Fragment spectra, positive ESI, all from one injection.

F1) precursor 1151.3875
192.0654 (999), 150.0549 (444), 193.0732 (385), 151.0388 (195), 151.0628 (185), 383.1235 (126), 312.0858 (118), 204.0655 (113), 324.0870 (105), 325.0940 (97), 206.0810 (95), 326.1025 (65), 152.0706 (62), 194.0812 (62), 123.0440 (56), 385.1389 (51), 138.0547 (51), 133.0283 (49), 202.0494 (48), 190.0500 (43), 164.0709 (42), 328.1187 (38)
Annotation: By mass alone: 152.0706 C8H10NO2+, 138.0547 C7H8NO2+, 123.0440 C7H7O2+. Formula: undetermined. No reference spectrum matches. Elutes at 268 s.

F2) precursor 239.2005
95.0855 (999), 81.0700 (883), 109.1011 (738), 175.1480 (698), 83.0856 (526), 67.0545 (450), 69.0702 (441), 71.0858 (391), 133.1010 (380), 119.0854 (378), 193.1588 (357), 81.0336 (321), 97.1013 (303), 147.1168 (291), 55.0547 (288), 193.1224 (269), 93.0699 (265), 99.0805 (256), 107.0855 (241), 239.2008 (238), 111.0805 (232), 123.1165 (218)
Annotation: Tentatively the lipid FA 13:2 ethyl ester (C15H26O2, [M+H]+). Estimated probability 0.55. Elutes at 364 s.
Assigned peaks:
239.2008: C15H27O2+ precursor
193.1588: C13H21O+ loss of C2H6O
175.1480: C13H19+ loss of C2H8O2
123.1165: C9H15+
119.0854: C9H11+
111.0805: C7H11O+
109.1011: C8H13+
107.0855: C8H11+
99.0805: C6H11O+
97.1013: C7H13+
95.0855: C7H11+
93.0699: C7H9+
83.0856: C6H11+
81.0700: C6H9+
81.0336: C5H5O+
71.0858: C5H11+
69.0702: C5H9+
67.0545: C5H7+
55.0547: C4H7+

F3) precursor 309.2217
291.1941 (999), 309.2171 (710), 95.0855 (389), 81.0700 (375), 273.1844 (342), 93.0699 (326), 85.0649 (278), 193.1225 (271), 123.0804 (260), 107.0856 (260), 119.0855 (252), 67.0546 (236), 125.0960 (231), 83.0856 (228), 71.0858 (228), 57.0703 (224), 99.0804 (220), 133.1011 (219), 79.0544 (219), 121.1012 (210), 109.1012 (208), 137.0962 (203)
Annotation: By mass alone: 137.0962 C9H13O+, 133.1011 C10H13+, 125.0960 C8H13O+, 123.0804 C8H11O+, 119.0855 C9H11+, 109.1012 C8H13+, 107.0856 C8H11+, 99.0804 C6H11O+, 95.0855 C7H11+, 93.0699 C7H9+, 85.0649 C5H9O+, 83.0856 C6H11+, 81.0700 C6H9+, 79.0544 C6H7+, 71.0858 C5H11+, 67.0546 C5H7+, 57.0703 C4H9+. Formula: undetermined. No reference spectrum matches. Elutes at 302 s.

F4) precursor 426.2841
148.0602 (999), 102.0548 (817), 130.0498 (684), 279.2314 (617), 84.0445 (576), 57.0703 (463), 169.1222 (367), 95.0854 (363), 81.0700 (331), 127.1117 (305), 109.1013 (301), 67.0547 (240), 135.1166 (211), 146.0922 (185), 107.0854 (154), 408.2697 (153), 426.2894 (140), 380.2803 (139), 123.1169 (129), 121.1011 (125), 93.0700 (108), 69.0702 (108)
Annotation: Ion C23H40NO6+, likely [M+H]+ of C23H39NO6; structure open. Class: Carboxylic acids and derivatives. Estimated probability 0.82. Elutes at 353 s.
Assigned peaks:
426.2894: C23H40NO6+ precursor
380.2803: C22H38NO4+ loss of CH2O2
279.2314: C18H31O2+
169.1222: C10H17O2+
148.0602: C5H10NO4+
135.1166: C10H15+
130.0498: C5H8NO3+
127.1117: C8H15O+
123.1169: C9H15+
109.1013: C8H13+
107.0854: C8H11+
102.0548: C4H8NO2+
95.0854: C7H11+
93.0700: C7H9+
84.0445: C4H6NO+
81.0700: C6H9+
69.0702: C5H9+
67.0547: C5H7+
57.0703: C4H9+

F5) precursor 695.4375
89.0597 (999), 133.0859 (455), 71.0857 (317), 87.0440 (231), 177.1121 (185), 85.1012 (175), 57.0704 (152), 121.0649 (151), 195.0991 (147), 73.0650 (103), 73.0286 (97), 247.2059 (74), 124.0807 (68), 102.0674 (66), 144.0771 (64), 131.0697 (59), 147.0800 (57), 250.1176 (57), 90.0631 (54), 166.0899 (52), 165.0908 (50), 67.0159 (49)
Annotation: By mass alone: 144.0771 C5H10N3O2+, 133.0859 C6H13O3+, 121.0649 C8H9O+, 89.0597 C4H9O2+, 87.0440 C4H7O2+, 85.1012 C6H13+, 73.0650 C4H9O+, 73.0286 C3H5O2+, 71.0857 C5H11+, 57.0704 C4H9+. Often a marker: 133.0859 (polyethylene glycol unit), 89.0597 (polyethylene glycol unit); isomers are possible. Formula: undetermined. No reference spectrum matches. Elutes at 389 s.

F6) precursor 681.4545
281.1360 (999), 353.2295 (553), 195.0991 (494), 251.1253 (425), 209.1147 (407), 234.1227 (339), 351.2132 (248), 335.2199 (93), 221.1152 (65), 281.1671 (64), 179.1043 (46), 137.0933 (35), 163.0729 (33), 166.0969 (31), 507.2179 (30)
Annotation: Tentative formulas, best first: C36H66NaO10+ (score 0.23, explains 87%). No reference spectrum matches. Elutes at 366 s.

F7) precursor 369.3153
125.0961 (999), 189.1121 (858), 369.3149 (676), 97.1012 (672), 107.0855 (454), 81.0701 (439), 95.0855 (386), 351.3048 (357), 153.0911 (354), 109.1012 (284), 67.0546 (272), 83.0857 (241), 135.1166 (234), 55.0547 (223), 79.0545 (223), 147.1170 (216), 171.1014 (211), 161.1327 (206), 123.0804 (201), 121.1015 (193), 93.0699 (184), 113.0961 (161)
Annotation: Ion formula probably C26H41O+. Estimated probability 0.55. Elutes at 339 s.
Possible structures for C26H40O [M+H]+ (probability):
14% CC#CCCC(C)C1CCC2C3CC=C4CC(O)CCC4(C)C3CCC12C
5% C=C(CCCCC)C1CCC2C3=CC=C4CC(O)CCC4(C)C3CCC12C
5% CC(C)=CC=CCC1CCC2C3CC=C4CC(O)CCC4(C)C3CCC12C
76% something else
Assigned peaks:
369.3149: C26H41O+ precursor
351.3048: C26H39+ loss of H2O
161.1327: C12H17+
147.1170: C11H15+
135.1166: C10H15+
125.0961: C8H13O+
123.0804: C8H11O+
113.0961: C7H13O+
109.1012: C8H13+
107.0855: C8H11+
97.1012: C7H13+
95.0855: C7H11+
93.0699: C7H9+
83.0857: C6H11+
81.0701: C6H9+
79.0545: C6H7+
67.0546: C5H7+
55.0547: C4H7+

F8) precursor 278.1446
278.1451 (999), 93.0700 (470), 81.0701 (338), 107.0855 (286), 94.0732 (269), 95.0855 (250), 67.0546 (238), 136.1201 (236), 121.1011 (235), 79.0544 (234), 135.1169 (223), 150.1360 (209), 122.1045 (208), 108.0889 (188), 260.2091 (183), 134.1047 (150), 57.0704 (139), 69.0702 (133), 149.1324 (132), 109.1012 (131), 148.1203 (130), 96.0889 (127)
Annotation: Ion C14H22NaO4+, likely [M+Na]+ of C14H22O4; structure open. What was isolated is the M+1 isotope of that ion. Estimated probability 0.70. Elutes at 319 s.

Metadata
Source given for the study: environmental samples
Mass spectrometer: Q Exactive
Preparation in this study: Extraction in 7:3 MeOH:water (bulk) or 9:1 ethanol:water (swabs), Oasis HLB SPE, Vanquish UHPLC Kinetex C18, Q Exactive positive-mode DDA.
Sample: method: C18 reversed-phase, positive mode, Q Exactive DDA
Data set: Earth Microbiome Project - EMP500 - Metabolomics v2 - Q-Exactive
